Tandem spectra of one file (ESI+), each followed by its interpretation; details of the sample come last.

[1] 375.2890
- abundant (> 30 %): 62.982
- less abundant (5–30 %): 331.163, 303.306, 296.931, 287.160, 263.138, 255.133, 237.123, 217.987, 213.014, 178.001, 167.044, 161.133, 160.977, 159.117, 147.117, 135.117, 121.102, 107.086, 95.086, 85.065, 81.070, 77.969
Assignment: Low-mass fragments fit 161.133 C12H17+, 159.117 C12H15+, 147.117 C11H15+, 121.102 C9H13+, 107.086 C8H11+, 95.086 C7H11+, 85.065 C5H9O+, 81.070 C6H9+. RT = 672 s

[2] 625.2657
- abundant (> 30 %): 625.265 [C35H37N4O7+ precursor], 581.276 [C34H37N4O5+ loss of CO2]
- less abundant (5–30 %): 579.261 [C34H35N4O5+ loss of CH2O2], 565.246 [C33H33N4O5+ loss of C2H4O2], 552.237 [C32H32N4O5+•], 549.249, 508.247, 479.205 [C26H29N3O6+•], 435.217
- low abundance (≤ 5 %): 607.255 [C35H35N4O6+ loss of H2O], 593.239, 578.625, 566.259, 551.226, 547.233, 537.213, 507.237, 493.220, 480.216, 474.207 [C32H28NO3+ loss of C3H9N3O4], 451.209, 449.230, 416.197 [C25H26N3O3+], 414.183 [C25H24N3O3+], 398.151 [C24H20N3O3+], 264.122, 263.119 [C17H15N2O+], 253.133, 227.119 [C14H15N2O+], 224.232, 153.810, 151.857, 94.065 [C6H8N+], 50.016
Assignment: Likely formula C35H36N4O7 ([M+H]+, ion C35H37N4O7+). Likely class: Tetrapyrroles and derivatives. RT = 706 s

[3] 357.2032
- abundant (> 30 %): 357.203 [C20H30NaO4+ precursor]
- less abundant (5–30 %): 287.009, 224.218, 215.179 [C16H23+ loss of C4H7NaO4], 175.148 [C13H19+ loss of C7H11NaO4], 173.133 [C13H17+ loss of C7H13NaO4], 163.148 [C12H19+ loss of C8H11NaO4], 161.132 [C12H17+ loss of C8H13NaO4], 159.117 [C12H15+ loss of C8H15NaO4], 149.133 [C11H17+], 147.117 [C11H15+], 135.117 [C10H15+], 133.101 [C10H13+], 123.117 [C9H15+], 121.101 [C9H13+], 119.086 [C9H11+], 109.101 [C8H13+], 107.086 [C8H11+], 105.070 [C8H9+], 95.086 [C7H11+], 93.070 [C7H9+], 91.058, 81.070 [C6H9+], 73.048
- low abundance (≤ 5 %): 207.140, 157.100, 81.030, 72.946, 71.050 [C4H7O+], 69.071 [C5H9+], 68.070, 67.068, 55.055 [C4H7+]
Assignment: Best ion formula, uncertain: C20H30NaO4+. The call may need more than this one scan. RT = 670 s

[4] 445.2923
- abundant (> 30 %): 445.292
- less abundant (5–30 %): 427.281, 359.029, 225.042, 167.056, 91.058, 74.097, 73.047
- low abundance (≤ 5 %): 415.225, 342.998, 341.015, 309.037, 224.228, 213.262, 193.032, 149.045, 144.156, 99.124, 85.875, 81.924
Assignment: Low-mass fragments fit 149.045 C5H9O5+, 74.097 C4H12N+. RT = 679 s

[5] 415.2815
- abundant (> 30 %): 119.086 [C9H11+]
- less abundant (5–30 %): 415.282 [C24H40NaO4+ precursor], 397.271 [C24H38NaO3+ loss of H2O], 219.138 [C14H19O2+ loss of C10H21NaO2]
- low abundance (≤ 5 %): 344.974, 303.312, 278.088, 208.856, 91.057, 53.034
Assignment: Best ion formula, uncertain: C24H40NaO4+. Another ion of the same compound would help confirm this. RT = 667 s

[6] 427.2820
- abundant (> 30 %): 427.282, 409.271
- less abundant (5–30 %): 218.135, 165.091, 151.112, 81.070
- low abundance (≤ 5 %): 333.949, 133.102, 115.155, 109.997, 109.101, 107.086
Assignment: Ranked ion formulas (unconfirmed): C20H44O7P+ (score 0.57, explains 65%); C25H40NaO4+ (score 0.31, explains 65%). If right, neutral C20H43O7P, [M+H]+. Under C20H44O7P+: assigned ions: 409.271 C20H42O6P+, 165.091 C10H13O2+, 151.112 C10H15O+, 133.102 C10H13+, 81.070 C6H9+. Mass differences fit H2O to 409.271. RT = 700 s

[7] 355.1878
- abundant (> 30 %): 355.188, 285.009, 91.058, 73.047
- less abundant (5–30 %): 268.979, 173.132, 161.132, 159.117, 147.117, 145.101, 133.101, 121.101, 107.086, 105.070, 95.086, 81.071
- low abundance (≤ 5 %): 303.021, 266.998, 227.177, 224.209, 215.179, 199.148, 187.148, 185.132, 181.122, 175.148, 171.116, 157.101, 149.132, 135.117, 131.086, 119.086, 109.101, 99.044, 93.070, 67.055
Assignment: Likely formula C20H28O4 ([M+Na]+, ion C20H28NaO4+). RT = 688 s

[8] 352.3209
- abundant (> 30 %): 311.189, 74.097 [C4H12N+]
- less abundant (5–30 %): 329.198, 293.177, 219.186, 57.071 [C4H9+]
- low abundance (≤ 5 %): 309.296, 156.129, 145.101, 67.055, 58.047
Assignment: Best ion formula, uncertain: C22H42NO2+. Another ion of the same compound would help confirm this. RT = 694 s

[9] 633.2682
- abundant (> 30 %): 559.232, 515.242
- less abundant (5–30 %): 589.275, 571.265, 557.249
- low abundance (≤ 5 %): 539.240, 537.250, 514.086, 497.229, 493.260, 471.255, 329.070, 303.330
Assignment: Best ion formula, uncertain: C35H38N4NaO6+. RT = 702 s

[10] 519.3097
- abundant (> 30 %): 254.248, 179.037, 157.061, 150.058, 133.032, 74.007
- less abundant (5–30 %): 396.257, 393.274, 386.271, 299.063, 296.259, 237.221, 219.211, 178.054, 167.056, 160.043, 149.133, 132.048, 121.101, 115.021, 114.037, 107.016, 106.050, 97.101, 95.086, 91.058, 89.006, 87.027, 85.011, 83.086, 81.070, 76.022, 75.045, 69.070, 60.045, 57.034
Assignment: Low-mass fragments fit 157.061 C6H9N2O3+, 149.133 C11H17+, 121.101 C9H13+, 106.050 C3H8NO3+, 97.101 C7H13+, 95.086 C7H11+, 83.086 C6H11+, 81.070 C6H9+, 75.045 C3H7O2+, 69.070 C5H9+. RT = 674 s

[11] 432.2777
- abundant (> 30 %): 196.064 [C6H14NO4S+], 179.037 [C6H11O4S+], 120.012 [C3H6NO2S+]
- less abundant (5–30 %): 356.226 [C19H34NO3S+ loss of C3H8O2], 324.254 [C19H34NO3+ loss of C3H8O2S], 178.054 [C6H12NO3S+], 160.043 [C6H10NO2S+], 135.117 [C10H15+], 133.032 [C5H9O2S+], 132.048 [C5H10NOS+], 122.027 [C3H8NO2S+], 114.037 [C5H8NS+], 107.017 [C3H7O2S+], 95.086 [C7H11+], 89.006 [C3H5OS+], 88.040 [C3H6NO2+], 83.086 [C6H11+], 81.070 [C6H9+], 74.006 [C2H4NS+], 69.070 [C5H9+], 67.055 [C5H7+], 57.034 [C3H5O+]
- low abundance (≤ 5 %): 311.257, 278.248 [C18H32NO+ loss of C4H10O4S], 161.027, 150.058 [C5H12NO2S+], 121.101 [C9H13+], 109.102 [C8H13+], 105.001 [C3H5O2S+], 97.101, 76.022, 75.045, 74.097, 73.011, 56.050, 55.055
Assignment: Best ion formula, uncertain: C22H42NO5S+. RT = 692 s

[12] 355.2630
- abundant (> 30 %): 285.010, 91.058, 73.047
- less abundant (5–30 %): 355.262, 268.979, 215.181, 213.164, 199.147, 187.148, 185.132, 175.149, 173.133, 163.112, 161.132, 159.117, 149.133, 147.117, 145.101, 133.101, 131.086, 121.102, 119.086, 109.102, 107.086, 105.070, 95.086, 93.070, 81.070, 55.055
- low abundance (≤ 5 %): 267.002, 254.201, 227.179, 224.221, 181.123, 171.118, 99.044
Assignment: Best ion formula, uncertain: C24H35O2+. The call may need more than this one scan. RT = 685 s

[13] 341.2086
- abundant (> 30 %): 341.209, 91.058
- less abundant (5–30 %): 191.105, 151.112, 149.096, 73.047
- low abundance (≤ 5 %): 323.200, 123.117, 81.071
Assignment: Best ion formula, uncertain: C18H25N6O+. RT = 682 s

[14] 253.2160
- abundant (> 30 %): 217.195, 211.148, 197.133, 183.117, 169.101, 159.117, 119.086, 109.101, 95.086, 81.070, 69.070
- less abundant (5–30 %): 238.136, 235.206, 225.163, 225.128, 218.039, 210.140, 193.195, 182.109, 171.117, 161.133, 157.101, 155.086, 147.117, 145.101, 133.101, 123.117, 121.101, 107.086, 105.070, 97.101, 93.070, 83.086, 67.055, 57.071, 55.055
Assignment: Composition C16H29O2+; not identified further. This scan alone may not settle the call. RT = 667 s

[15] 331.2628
- abundant (> 30 %): 331.262 [C22H35O2+ precursor], 161.132 [C12H17+ loss of C10H18O2], 149.133 [C11H17+ loss of C11H18O2], 147.117 [C11H15+ loss of C11H20O2], 135.117 [C10H15+ loss of C12H20O2], 121.101 [C9H13+], 109.101 [C8H13+], 107.086 [C8H11+], 95.086 [C7H11+], 93.070 [C7H9+], 81.070 [C6H9+]
- less abundant (5–30 %): 235.169 [C15H23O2+ loss of C7H12], 221.153, 217.195 [C16H25+ loss of C6H10O2], 203.179 [C15H23+ loss of C7H12O2], 191.180 [C14H23+ loss of C8H12O2], 189.164 [C14H21+ loss of C8H14O2], 175.148 [C13H19+ loss of C9H16O2], 167.107 [C10H15O2+ loss of C12H20], 163.148 [C12H19+ loss of C10H16O2], 149.096 [C10H13O+ loss of C12H22O], 133.101 [C10H13+ loss of C12H22O2], 127.075 [C7H11O2+], 123.117 [C9H15+], 119.086 [C9H11+], 105.070 [C8H9+], 97.102 [C7H13+], 85.102 [C6H13+], 85.065 [C5H9O+], 83.086 [C6H11+], 76.040, 71.086 [C5H11+], 69.071 [C5H9+], 67.055 [C5H7+], 57.071 [C4H9+], 55.055 [C4H7+]
Assignment: A weak lead: FA 22:4;O, C22H36O3, [M+H-H2O]+. RT = 705 s

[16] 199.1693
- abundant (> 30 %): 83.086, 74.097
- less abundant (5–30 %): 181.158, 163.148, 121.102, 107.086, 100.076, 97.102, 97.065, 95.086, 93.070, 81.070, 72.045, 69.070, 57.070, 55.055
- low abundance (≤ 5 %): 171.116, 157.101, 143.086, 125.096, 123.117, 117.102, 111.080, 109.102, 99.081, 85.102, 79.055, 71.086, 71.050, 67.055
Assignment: Likely formula C12H22O2 ([M+H]+, ion C12H23O2+). RT = 697 s

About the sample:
Organism or sample type: Synechococcus elongatus PCC 7942
Mass spectrometer: Q Exactive HF
This injection: material: culture supernatant; setting: shaking flask culture; extract: solid phase extraction
Title: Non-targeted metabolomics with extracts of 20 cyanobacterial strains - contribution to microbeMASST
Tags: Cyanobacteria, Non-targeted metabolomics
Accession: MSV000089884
